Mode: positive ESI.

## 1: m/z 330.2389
86.097;1.00 = C5H12N+, 72.081;0.74 = C4H10N+, 185.165;0.66 = C10H21N2O+, 213.160;0.30 = C11H21N2O2+, 136.076;0.21 = C8H10NO+, 173.129;0.13 = C8H17N2O2+, 201.124;0.12 = C9H17N2O3+, 186.169;0.08, 233.149;0.08 = C10H21N2O4+ loss of C6H11N, 231.170;0.07 = C11H23N2O3+ loss of C5H9NO, 137.079;0.07, 128.107;0.07 = C7H14NO+, 74.060;0.07 = C3H8NO+, 70.065;0.06 = C4H8N+, 87.100;0.06, 84.081;0.05 = C5H10N+, 120.081;0.05 = C8H10N+, 214.163;0.05, 132.102;0.04, 217.155;0.04, 118.086;0.03, 129.102;0.03, 73.084;0.03, 116.071;0.03, 187.144;0.03, 110.071;0.03, 55.055;0.02, 84.044;0.02
Interpretation: Ion C16H32N3O4+, likely [M+H]+ of C16H31N3O4; structure open. Confidence 0.98. RT = 123 s.
Chance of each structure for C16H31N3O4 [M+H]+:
  11% Leu-Val-Val, CC(C)CC(N)C(=O)NC(C(=O)NC(C(=O)O)C(C)C)C(C)C
  5% Ile-Val-Val, CCC(C)C(N)C(=O)NC(C(=O)NC(C(=O)O)C(C)C)C(C)C
  5% Val-Ile-Val, CCC(C)C(NC(=O)C(N)C(C)C)C(=O)NC(C(=O)O)C(C)C
  3% Val-Leu-Val, CC(C)CC(NC(=O)C(N)C(C)C)C(=O)NC(C(=O)O)C(C)C
  76% something else

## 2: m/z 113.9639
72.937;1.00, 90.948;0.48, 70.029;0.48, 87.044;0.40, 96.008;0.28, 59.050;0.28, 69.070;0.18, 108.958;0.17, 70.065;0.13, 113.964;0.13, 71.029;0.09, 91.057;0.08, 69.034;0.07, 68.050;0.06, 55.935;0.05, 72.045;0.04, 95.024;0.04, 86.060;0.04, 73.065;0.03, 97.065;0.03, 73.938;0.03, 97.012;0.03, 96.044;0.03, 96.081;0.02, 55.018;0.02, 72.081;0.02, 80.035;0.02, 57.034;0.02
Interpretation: Likely iron adduct ion: FeC2H4NO+. Confidence 0.97. RT = 124 s

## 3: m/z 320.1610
86.096;1.00 = C5H12N+, 113.071;0.96 = C5H9N2O+, 120.081;0.62 = C8H10N+, 177.102;0.47 = C10H13N2O+, 72.081;0.46 = C4H10N+, 70.065;0.42 = C4H8N+, 116.071;0.42 = C5H10NO2+, 161.074;0.38 = C6H13N2OS+, 104.053;0.34 = C4H10NS+, 84.081;0.26 = C5H10N+, 189.069;0.20 = C7H13N2O2S+, 132.102;0.19 = C6H14NO2+, 157.133;0.18 = C8H17N2O+, 143.118;0.18 = C7H15N2O+, 129.102;0.18 = C6H13N2O+, 98.060;0.16 = C5H8NO+, 56.050;0.15 = C3H6N+, 130.086;0.12 = C6H12NO2+, 110.071;0.12 = C5H8N3+, 166.086;0.11 = C9H12NO2+, 126.055;0.09 = C6H8NO2+, 147.113;0.09 = C6H15N2O2+, 189.124;0.09 = C8H17N2O3+, 191.085;0.09 = C7H15N2O2S+, 205.097;0.08 = C11H13N2O2+, 84.045;0.08 = C4H6NO+, 223.108;0.07 = C11H15N2O3+ loss of C2H11NOS, 156.076;0.06 = C6H10N3O2+
Interpretation: Best ion formula, uncertain: C13H26N3O4S+. Confidence 0.76. RT = 122 s.
Chance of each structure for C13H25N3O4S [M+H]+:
  12% Gly-Met-Ile, CCC(C)C(NC(=O)C(CCSC)NC(=O)CN)C(=O)O
  88% something else

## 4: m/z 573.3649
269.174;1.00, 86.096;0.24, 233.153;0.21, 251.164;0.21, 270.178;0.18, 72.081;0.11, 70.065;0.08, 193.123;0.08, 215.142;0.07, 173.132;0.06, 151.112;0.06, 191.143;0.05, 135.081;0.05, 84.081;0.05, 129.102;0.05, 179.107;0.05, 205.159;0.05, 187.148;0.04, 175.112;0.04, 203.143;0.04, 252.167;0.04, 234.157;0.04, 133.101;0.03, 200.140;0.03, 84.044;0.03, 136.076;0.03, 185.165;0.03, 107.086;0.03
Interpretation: Small ions: 86.096 C5H12N+, 84.081 C5H10N+, 72.081 C4H10N+, 70.065 C4H8N+. Commonly read as 86.096 (leucine or isoleucine immonium), though other structures fit. No formula scored well. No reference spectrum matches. RT = 121 s

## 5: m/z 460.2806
86.097;1.00 = C5H12N+, 72.081;0.29 = C4H10N+, 70.065;0.16 = C4H8N+, 129.102;0.15 = C6H13N2O+, 84.081;0.13 = C5H10N+, 215.139;0.11 = C10H19N2O3+, 187.144;0.11 = C9H19N2O2+, 201.127;0.10 = C14H17O+, 84.045;0.09 = C4H6NO+, 116.071;0.08 = C5H10NO2+, 199.181;0.07 = C11H23N2O+, 173.129;0.07 = C8H17N2O2+, 87.100;0.07, 136.076;0.06 = C8H10NO+, 200.141;0.06, 110.071;0.06 = C5H8N3+, 143.118;0.06 = C7H15N2O+, 120.081;0.06 = C8H10N+, 186.115;0.05, 104.053;0.05, 74.060;0.05 = C3H8NO+, 101.071;0.05 = C4H9N2O+, 197.129;0.05 = C10H17N2O2+, 228.134;0.05 = C10H18N3O3+, 263.175;0.04 = C15H23N2O2+, 147.077;0.04 = C5H11N2O3+, 133.061;0.04 = C4H9N2O3+, 102.055;0.04 = C4H8NO2+
Interpretation: Ion C20H38N5O7+, likely [M+H]+ of C20H37N5O7; structure open. A better scan would help confirm this. Confidence 0.90. RT = 118 s

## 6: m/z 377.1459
243.087;1.00, 377.145;0.88 = precursor, 323.196;0.25, 86.096;0.24 = C5H12N+, 70.065;0.17 = C4H8N+, 244.091;0.16, 69.034;0.14 = C4H5O+, 72.081;0.11 = C4H10N+, 99.044;0.10 = C5H7O2+, 164.107;0.10 = C10H14NO+, 57.034;0.08 = C3H5O+, 185.092;0.08 = C8H13N2O3+, 172.087;0.08 = C10H10N3+, 81.034;0.07 = C5H5O+, 200.128;0.07, 324.199;0.06, 120.081;0.06 = C8H10N+, 84.081;0.06 = C5H10N+, 104.053;0.06, 216.077;0.05 = C11H10N3O2+, 166.123;0.05 = C10H16NO+, 359.135;0.05 = C17H19N4O5+ loss of H2O, 129.102;0.05 = C6H13N2O+, 71.049;0.05 = C4H7O+, 75.044;0.04 = C3H7O2+, 116.071;0.03, 200.083;0.03, 61.029;0.03
Interpretation: Likely Riboflavin, Cc1cc2nc3c(=O)[nH]c(=O)nc-3n(CC(O)C(O)C(O)CO)c2cc1C (C17H20N4O6, [M+H]+). Class: Pteridines and derivatives. Confidence 0.82. RT = 126 s.
Chance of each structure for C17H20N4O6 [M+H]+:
  82% Riboflavin, Cc1cc2nc3c(=O)[nH]c(=O)nc-3n(CC(O)C(O)C(O)CO)c2cc1C
  4% Cc1cc2nc3[nH]c(=O)n(CC(O)C(O)C(O)CO)c(=O)c3nc2cc1C
  14% something else

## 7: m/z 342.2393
86.097;1.00 = C5H12N+, 116.071;0.66 = C5H10NO2+, 199.181;0.32 = C11H23N2O+, 70.065;0.23 = C4H8N+, 72.081;0.16 = C4H10N+, 227.175;0.12 = C12H23N2O2+, 84.081;0.10 = C5H10N+, 129.102;0.07 = C6H13N2O+, 87.100;0.06, 200.184;0.04, 84.045;0.04 = C4H6NO+, 229.155;0.04, 110.071;0.04, 120.081;0.03, 130.087;0.03, 117.074;0.03, 69.070;0.03, 187.144;0.03, 147.113;0.03, 244.165;0.03, 228.179;0.02, 136.076;0.02, 74.060;0.02, 143.118;0.02, 102.055;0.02, 157.134;0.02, 132.102;0.02, 183.150;0.02
Interpretation: Tentatively Ile-Ile-Pro, CCC(C)C(N)C(=O)NC(C(=O)N1CCCC1C(=O)O)C(C)CC or a related isomer (C17H31N3O4, [M+H]+). Class: Carboxylic acids and derivatives. Confidence 0.52. RT = 123 s.
Chance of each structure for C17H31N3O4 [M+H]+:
  25% Ile-Ile-Pro, CCC(C)C(N)C(=O)NC(C(=O)N1CCCC1C(=O)O)C(C)CC
  8% Ile-Leu-Pro, CCC(C)C(N)C(=O)NC(CC(C)C)C(=O)N1CCCC1C(=O)O
  5% Leu-Ile-Pro, CCC(C)C(NC(=O)C(N)CC(C)C)C(=O)N1CCCC1C(=O)O
  5% Leu-Leu-Pro, CC(C)CC(N)C(=O)NC(CC(C)C)C(=O)N1CCCC1C(=O)O
  57% something else

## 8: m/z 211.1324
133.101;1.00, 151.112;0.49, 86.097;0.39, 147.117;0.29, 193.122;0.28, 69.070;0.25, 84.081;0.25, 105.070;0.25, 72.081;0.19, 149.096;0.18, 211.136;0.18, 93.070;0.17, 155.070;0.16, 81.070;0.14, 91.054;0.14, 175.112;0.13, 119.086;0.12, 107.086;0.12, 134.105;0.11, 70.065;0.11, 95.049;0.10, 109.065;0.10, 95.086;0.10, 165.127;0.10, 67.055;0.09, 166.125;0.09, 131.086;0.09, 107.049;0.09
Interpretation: Neutral losses: H2O to 193.122, C4H8 to 155.070, C2H4O2 to 151.112, CH2O2 + H2O to 147.117. Small ions: 147.117 C11H15+, 133.101 C10H13+, 119.086 C9H11+, 107.086 C8H11+, 105.070 C8H9+, 95.086 C7H11+, 93.070 C7H9+, 91.054 C7H7+, 86.097 C5H12N+, 81.070 C6H9+, 72.081 C4H10N+, 69.070 C5H9+, 67.055 C5H7+. Commonly read as 86.097 (leucine or isoleucine immonium), though other structures fit. No formula scored well. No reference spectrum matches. RT = 120 s

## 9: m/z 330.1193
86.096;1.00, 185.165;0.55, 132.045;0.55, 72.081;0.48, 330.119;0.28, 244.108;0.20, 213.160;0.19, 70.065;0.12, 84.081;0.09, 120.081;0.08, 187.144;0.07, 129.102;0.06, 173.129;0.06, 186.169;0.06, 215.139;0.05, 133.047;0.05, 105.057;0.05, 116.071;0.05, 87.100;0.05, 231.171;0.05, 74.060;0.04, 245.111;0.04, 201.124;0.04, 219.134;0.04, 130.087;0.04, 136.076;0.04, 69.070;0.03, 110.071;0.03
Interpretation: Small ions: 120.081 C8H10N+, 86.096 C5H12N+, 84.081 C5H10N+, 72.081 C4H10N+, 70.065 C4H8N+. Commonly read as 86.096 (leucine or isoleucine immonium), though other structures fit. No formula scored well. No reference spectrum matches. RT = 115 s

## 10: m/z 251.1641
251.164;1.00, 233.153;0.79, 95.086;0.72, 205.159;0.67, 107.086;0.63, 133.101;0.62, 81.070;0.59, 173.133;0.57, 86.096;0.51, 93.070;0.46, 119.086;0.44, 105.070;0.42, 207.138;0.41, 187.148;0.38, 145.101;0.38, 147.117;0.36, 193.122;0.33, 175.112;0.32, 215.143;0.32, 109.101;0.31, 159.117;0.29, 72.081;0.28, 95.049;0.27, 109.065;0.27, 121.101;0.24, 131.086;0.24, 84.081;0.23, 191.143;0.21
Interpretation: Neutral losses: H2O to 233.153, 2 H2O to 215.143, CH2O2 to 205.159, CH2O2 + H2O to 187.148. Small ions: 159.117 C12H15+, 147.117 C11H15+, 145.101 C11H13+, 133.101 C10H13+, 131.086 C10H11+, 121.101 C9H13+, 119.086 C9H11+, 109.101 C8H13+, 107.086 C8H11+, 105.070 C8H9+, 95.086 C7H11+, 93.070 C7H9+, 86.096 C5H12N+, 84.081 C5H10N+, 81.070 C6H9+, 72.081 C4H10N+. Commonly read as 86.096 (leucine or isoleucine immonium), 84.081 (lysine or pipecolate immonium), though other structures fit. No formula scored well. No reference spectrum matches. RT = 121 s

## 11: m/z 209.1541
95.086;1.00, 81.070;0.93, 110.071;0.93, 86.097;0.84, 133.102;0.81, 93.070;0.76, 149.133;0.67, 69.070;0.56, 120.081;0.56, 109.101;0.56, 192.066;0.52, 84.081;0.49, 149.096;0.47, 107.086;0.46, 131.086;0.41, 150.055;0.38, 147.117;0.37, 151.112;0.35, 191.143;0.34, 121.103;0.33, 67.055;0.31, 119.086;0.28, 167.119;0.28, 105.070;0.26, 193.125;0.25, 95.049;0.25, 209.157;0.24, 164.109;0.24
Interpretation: Neutral losses: H2O to 191.143, C2H4O2 to 149.133. Small ions: 149.133 C11H17+, 147.117 C11H15+, 133.102 C10H13+, 119.086 C9H11+, 109.101 C8H13+, 107.086 C8H11+, 105.070 C8H9+, 95.086 C7H11+, 93.070 C7H9+, 86.097 C5H12N+, 81.070 C6H9+, 69.070 C5H9+, 67.055 C5H7+. Commonly read as 86.097 (leucine or isoleucine immonium), though other structures fit. No formula scored well. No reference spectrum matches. RT = 123 s

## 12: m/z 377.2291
323.196;1.00 = C17H27N2O4+ loss of 3 H2O, 86.096;0.63 = C5H12N+, 70.065;0.46 = C4H8N+, 164.107;0.43 = C10H14NO+, 72.081;0.34 = C4H10N+, 200.128;0.31 = C10H18NO3+, 324.199;0.25, 166.123;0.18 = C10H16NO+, 120.081;0.18 = C8H10N+, 185.092;0.16 = C8H13N2O3+, 104.053;0.14, 84.081;0.13 = C5H10N+, 210.113;0.09, 182.118;0.09 = C10H16NO2+, 129.102;0.08 = C6H13N2O+, 255.170;0.08 = C13H23N2O3+, 116.071;0.08 = C5H10NO2+, 81.034;0.08 = C5H5O+, 295.201;0.07 = C16H27N2O3+ loss of CH6O4, 277.190;0.07 = C16H25N2O2+, 187.144;0.07 = C9H19N2O2+, 138.128;0.06 = C9H16N+, 143.118;0.06 = C7H15N2O+, 110.071;0.06, 56.050;0.06 = C3H6N+, 96.044;0.06 = C5H6NO+, 341.207;0.05 = C17H29N2O5+ loss of 2 H2O, 165.111;0.05
Interpretation: Ion C17H33N2O7+, likely [M+H]+ of C17H32N2O7; structure open. Confidence 0.88. RT = 122 s

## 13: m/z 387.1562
387.156;1.00 = precursor, 86.096;0.39 = C5H12N+, 72.081;0.14 = C4H10N+, 70.065;0.11 = C4H8N+, 84.081;0.08 = C5H10N+, 129.102;0.08 = C6H13N2O+, 257.093;0.08 = C14H13N2O3+, 343.129;0.08 = C18H19N2O5+ loss of C2H4O, 89.060;0.07 = C4H9O2+, 173.129;0.05 = C8H17N2O2+, 157.134;0.05 = C8H17N2O+, 120.081;0.05 = C8H10N+, 84.044;0.04 = C4H6NO+, 301.118;0.04 = C16H17N2O4+ loss of C4H6O2, 133.086;0.04 = C6H13O3+, 203.139;0.04, 116.071;0.03 = C5H10NO2+, 201.123;0.03 = C9H17N2O3+, 143.118;0.03 = C7H15N2O+, 369.145;0.03 = C20H21N2O5+ loss of H2O, 130.086;0.03 = C6H12NO2+, 132.102;0.03 = C6H14NO2+, 110.071;0.03, 185.129;0.03 = C9H17N2O2+, 102.055;0.03 = C4H8NO2+, 147.113;0.02 = C6H15N2O2+, 136.076;0.02 = C8H10NO+, 313.082;0.02 = C16H13N2O5+ loss of C4H10O
Interpretation: Best ion formula, uncertain: C20H23N2O6+. Another ion of the same compound would help confirm this. Confidence 0.53. RT = 122 s

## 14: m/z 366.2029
86.096;1.00 = C5H12N+, 157.134;0.37 = C8H17N2O+, 70.065;0.27 = C4H8N+, 235.111;0.25 = C17H15O+, 72.081;0.24 = C4H10N+, 158.081;0.19 = C7H12NO3+, 84.081;0.18 = C5H10N+, 136.076;0.18 = C8H10NO+, 149.074;0.15, 143.118;0.15 = C7H15N2O+, 120.081;0.14 = C8H10N+, 129.102;0.14 = C6H13N2O+, 104.053;0.11, 185.129;0.11 = C9H17N2O2+, 110.071;0.10 = C5H8N3+, 182.081;0.10 = C9H12NO3+, 84.045;0.09 = C4H6NO+, 116.071;0.09 = C5H10NO2+, 236.114;0.09, 347.163;0.07, 74.060;0.07 = C3H8NO+, 87.100;0.07, 130.087;0.07 = C6H12NO2+, 56.050;0.06 = C3H6N+, 147.113;0.05 = C6H15N2O2+, 165.055;0.05 = C9H9O3+, 348.166;0.05, 102.055;0.05 = C4H8NO2+
Interpretation: Tentatively Leu-Ala-Tyr, CC(C)CC(N)C(=O)NC(C)C(=O)NC(Cc1ccc(O)cc1)C(=O)O or a related isomer (C18H27N3O5, [M+H]+). Class: Polypeptides. Confidence 0.51. RT = 120 s

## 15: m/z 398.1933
86.097;1.00 = C5H12N+, 70.065;0.89 = C4H8N+, 120.081;0.71 = C8H10N+, 72.081;0.66 = C4H10N+, 162.091;0.59 = C10H12NO+, 398.191;0.48 = precursor, 84.081;0.41 = C5H10N+, 352.187;0.31 = C17H26N3O5+ loss of CH2O2, 129.102;0.30 = C6H13N2O+, 136.076;0.26 = C8H10NO+, 110.071;0.26 = C5H8N3+, 279.134;0.26 = C14H19N2O4+, 116.071;0.26 = C5H10NO2+, 229.155;0.24 = C11H21N2O3+, 84.045;0.19 = C4H6NO+, 237.123;0.16 = C12H17N2O3+, 173.092;0.13 = C7H13N2O3+, 130.087;0.12 = C6H12NO2+, 166.086;0.11 = C9H12NO2+, 102.055;0.11 = C4H8NO2+, 143.118;0.11 = C7H15N2O+, 156.079;0.09, 187.108;0.09 = C8H15N2O3+, 147.113;0.08 = C6H15N2O2+, 130.050;0.08 = C5H8NO3+, 169.097;0.08 = C8H13N2O2+, 74.060;0.08 = C3H8NO+, 334.175;0.07 = C17H24N3O4+ loss of CH2O2 + H2O
Interpretation: Best ion formula, uncertain: C18H28N3O7+. A better scan would help confirm this. Confidence 0.71. RT = 118 s

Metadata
Organism or sample type: Mus musculus
Instrument: Q-Exactive
Preparation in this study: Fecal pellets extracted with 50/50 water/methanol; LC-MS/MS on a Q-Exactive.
Run details: material: feces; genotype: LDLR knockout; setting: On counter; latitude and longitude as deposited: 32.84 N, 117.26 W; cage: 3; time: collection 1; medium: high-fat diet; dose: 8 weeks; extract: 50/50 water/methanol; treatment: room air control
Data set: Mouse Fecal Metabolites
